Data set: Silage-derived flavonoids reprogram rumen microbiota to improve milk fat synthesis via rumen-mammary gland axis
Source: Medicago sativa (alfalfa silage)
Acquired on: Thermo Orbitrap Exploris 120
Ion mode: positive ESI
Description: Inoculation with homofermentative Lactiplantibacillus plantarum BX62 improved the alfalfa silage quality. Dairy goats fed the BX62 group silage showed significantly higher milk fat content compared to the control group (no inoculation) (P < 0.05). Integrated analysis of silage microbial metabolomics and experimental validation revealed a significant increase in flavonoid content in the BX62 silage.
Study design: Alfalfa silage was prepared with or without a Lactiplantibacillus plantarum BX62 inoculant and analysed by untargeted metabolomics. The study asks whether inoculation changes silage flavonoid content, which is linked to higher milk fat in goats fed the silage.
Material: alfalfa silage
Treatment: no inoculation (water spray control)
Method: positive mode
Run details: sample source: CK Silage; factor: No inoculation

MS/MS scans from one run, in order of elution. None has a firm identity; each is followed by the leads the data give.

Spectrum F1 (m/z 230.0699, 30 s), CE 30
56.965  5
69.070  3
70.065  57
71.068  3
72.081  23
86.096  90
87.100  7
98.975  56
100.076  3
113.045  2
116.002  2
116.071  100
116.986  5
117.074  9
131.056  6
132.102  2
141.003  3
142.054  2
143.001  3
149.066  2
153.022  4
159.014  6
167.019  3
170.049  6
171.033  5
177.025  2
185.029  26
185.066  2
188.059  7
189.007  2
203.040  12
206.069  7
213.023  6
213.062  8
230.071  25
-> Small ions: 116.071 C5H10NO2+, 86.096 C5H12N+, 72.081 C4H10N+, 70.065 C4H8N+.

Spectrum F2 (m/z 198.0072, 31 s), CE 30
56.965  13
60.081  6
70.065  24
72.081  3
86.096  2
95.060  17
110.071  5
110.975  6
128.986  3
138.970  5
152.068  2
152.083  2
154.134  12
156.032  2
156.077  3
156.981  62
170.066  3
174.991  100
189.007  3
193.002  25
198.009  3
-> Reads as metal adduct ion. Estimated probability 0.55.

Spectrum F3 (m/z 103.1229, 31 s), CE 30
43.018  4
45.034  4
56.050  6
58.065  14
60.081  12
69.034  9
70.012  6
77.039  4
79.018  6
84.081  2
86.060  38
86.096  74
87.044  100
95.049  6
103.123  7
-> Ion formula C5H15N2+; adduct and structure open. This scan alone may not settle the call. The spectrum may be mixed.

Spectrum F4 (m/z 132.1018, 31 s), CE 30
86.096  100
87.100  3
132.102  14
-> Ion C6H14NO2+, likely [M+H]+ of C6H13NO2; structure open. Estimated probability 0.71.
Possible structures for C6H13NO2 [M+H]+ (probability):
- Leucine, CC(C)CC(N)C(=O)O (0.11)
- Isoleucine, CCC(C)C(N)C(=O)O (0.04)
- none of these (0.85)
Annotated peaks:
- 86.096 C5H12N+ (CH2O2 lost)
- 132.102 C6H14NO2+ precursor

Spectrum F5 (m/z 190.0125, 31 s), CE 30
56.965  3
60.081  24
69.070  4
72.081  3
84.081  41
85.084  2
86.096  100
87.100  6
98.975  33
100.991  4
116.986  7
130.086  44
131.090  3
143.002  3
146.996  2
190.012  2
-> Ion formula C5H5KN5O+; adduct and structure open. Another ion of the same compound would help confirm this. Much of the strong signal is not assigned to this ion.

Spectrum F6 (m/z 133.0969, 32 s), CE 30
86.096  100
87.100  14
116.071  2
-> Ion C5H13N2O2+, likely [M+H]+ of C5H12N2O2; structure open. The spectrum may be mixed.

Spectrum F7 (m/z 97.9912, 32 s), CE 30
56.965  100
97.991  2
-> Reads as inorganic or metal-containing ion. Estimated probability 0.80.

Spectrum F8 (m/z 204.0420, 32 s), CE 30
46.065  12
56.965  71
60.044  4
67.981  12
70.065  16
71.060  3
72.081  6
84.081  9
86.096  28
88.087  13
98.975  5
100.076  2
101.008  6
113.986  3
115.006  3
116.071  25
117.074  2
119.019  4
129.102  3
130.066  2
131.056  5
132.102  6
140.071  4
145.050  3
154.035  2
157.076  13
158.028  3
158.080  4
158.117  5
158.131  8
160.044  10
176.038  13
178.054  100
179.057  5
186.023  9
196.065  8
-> Ion formula C9H11KNO2+; adduct and structure open. Another ion of the same compound would help confirm this. Much of the strong signal is not assigned to this ion.

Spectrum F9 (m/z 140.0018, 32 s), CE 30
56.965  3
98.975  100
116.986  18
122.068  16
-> Reads as inorganic or metal-containing ion. This scan alone may not settle the call. Estimated probability 0.78.

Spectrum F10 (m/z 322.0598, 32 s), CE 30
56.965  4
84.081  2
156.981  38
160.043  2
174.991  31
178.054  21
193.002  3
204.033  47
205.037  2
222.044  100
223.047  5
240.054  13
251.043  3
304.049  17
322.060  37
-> Likely calcium adduct ion: CaC13H16NO6+. Estimated probability 0.59.

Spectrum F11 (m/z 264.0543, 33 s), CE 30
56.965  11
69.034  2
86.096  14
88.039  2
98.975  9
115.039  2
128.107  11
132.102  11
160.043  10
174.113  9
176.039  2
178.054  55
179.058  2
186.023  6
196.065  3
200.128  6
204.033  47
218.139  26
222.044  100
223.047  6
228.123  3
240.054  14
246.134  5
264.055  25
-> Losses from the precursor: C2H2O to 222.044, C2H4O2 to 204.033, C3H2O3 to 178.054. Small ions: 128.107 C7H14NO+, 86.096 C5H12N+.

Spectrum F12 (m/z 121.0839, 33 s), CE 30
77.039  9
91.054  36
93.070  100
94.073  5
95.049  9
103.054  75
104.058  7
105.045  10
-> Ion formula probably C8H10N+. The selected precursor is its M+1 isotope peak. Estimated probability 0.90. The spectrum may be mixed.

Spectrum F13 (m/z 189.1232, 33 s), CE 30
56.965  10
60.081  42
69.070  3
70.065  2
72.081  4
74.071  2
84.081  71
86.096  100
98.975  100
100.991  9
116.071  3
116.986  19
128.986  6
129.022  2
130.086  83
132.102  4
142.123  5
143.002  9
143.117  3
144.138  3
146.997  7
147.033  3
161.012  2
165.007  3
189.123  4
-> Ion C8H17N2O3+, likely [M+H]+ of C8H16N2O3; structure open. Likely class: Carboxylic acids and derivatives. Estimated probability 0.76. The spectrum may be mixed.
Annotated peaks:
- 60.081 C3H10N+
- 72.081 C4H10N+
- 84.081 C5H10N+
- 86.096 C5H12N+
- 130.086 C6H12NO2+ (C2H5NO lost)
- 132.102 C6H14NO2+ (C2H3NO lost)
- 189.123 C8H17N2O3+ precursor

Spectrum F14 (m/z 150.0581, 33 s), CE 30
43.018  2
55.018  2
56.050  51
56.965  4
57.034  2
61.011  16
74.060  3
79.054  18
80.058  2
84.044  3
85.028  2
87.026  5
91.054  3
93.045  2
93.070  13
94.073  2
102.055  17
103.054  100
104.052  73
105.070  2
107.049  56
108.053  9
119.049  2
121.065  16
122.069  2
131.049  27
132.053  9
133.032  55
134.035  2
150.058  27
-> [M+H]+ of C5H11NO2S, probably Methionine, CSCCC(N)C(=O)O.

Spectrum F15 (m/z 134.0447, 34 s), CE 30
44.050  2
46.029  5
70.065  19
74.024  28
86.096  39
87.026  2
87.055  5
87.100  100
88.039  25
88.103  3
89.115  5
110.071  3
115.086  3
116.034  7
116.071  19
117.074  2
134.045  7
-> Ion formula C4H8NO4+; adduct and structure open. Much of the strong signal is not assigned to this ion.
